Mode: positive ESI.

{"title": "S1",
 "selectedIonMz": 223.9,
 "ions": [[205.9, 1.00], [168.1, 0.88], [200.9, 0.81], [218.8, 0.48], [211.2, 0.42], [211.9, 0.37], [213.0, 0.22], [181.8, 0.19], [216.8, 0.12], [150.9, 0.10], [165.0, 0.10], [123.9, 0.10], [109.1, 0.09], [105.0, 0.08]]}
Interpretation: Reads as inorganic or metal-containing ion. Observed at 194 s.

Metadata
Organism or sample type: Okeania erythroflocculosa
Acquired on: LTQ Advantage Max spectrometer
Method: LTQ Advantage Max
Data set: Cyanobacteria, Okeania erythroflocculosa
